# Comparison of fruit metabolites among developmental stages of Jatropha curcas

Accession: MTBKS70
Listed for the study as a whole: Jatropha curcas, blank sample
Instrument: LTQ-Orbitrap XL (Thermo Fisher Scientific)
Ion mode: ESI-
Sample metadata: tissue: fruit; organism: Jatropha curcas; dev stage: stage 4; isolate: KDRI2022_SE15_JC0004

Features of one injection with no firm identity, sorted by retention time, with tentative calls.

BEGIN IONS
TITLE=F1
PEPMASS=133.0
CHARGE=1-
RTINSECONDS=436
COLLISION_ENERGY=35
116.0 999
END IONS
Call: Best ion formula, uncertain: C4H5O5-. A better scan would help confirm this.

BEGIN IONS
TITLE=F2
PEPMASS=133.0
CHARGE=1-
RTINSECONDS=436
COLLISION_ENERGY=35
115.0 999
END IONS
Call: Best ion formula, uncertain: C4H5O5-. A better scan would help confirm this.

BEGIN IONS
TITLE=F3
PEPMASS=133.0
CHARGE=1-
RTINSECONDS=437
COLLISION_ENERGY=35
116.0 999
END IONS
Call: Best ion formula, uncertain: C4H5O5-. A better scan would help confirm this.

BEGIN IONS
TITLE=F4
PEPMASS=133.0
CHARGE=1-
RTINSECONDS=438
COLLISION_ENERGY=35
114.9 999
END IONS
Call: Best ion formula, uncertain: C4H5O5-. A better scan would help confirm this.

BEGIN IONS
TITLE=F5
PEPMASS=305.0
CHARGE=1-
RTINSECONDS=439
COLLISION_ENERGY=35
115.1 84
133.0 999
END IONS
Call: Likely inorganic or metal-containing ion. Estimated probability 0.65.

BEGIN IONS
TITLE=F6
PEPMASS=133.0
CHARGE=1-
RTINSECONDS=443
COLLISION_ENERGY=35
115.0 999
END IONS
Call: Best ion formula, uncertain: C4H5O5-. A better scan would help confirm this.

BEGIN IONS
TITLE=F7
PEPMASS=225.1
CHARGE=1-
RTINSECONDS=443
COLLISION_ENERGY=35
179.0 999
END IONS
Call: Best ion formula, uncertain: C7H13O8-. A better scan would help confirm this.

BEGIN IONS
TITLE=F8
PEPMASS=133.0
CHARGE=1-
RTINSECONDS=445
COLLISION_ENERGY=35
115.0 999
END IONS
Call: Likely inorganic or metal-containing ion. Estimated probability 0.80.

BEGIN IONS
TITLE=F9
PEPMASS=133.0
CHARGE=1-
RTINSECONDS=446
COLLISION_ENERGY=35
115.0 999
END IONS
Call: Best ion formula, uncertain: C4H5O5-. A better scan would help confirm this.

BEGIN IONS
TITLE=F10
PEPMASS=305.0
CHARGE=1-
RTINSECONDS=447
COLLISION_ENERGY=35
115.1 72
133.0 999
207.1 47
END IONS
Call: Likely inorganic or metal-containing ion. Estimated probability 0.65.

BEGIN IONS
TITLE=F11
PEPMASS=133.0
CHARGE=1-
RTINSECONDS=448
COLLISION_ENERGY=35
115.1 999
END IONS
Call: Best ion formula, uncertain: C4H5O5-. A better scan would help confirm this.

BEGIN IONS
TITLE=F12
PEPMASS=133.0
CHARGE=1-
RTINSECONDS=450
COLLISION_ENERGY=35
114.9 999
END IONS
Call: Best ion formula, uncertain: C4H5O5-. A better scan would help confirm this.

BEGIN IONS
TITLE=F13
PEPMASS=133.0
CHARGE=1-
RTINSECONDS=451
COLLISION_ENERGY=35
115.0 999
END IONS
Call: Best ion formula, uncertain: C4H5O5-. A better scan would help confirm this.

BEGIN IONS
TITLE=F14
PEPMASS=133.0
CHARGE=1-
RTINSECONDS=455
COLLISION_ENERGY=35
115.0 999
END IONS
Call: Best ion formula, uncertain: C4H5O5-. A better scan would help confirm this.

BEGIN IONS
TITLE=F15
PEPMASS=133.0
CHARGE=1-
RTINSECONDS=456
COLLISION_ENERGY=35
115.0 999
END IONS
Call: Best ion formula, uncertain: C4H5O5-. A better scan would help confirm this.

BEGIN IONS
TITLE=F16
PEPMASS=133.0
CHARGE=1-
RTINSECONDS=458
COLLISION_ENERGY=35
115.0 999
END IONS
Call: Best ion formula, uncertain: C4H5O5-. A better scan would help confirm this.
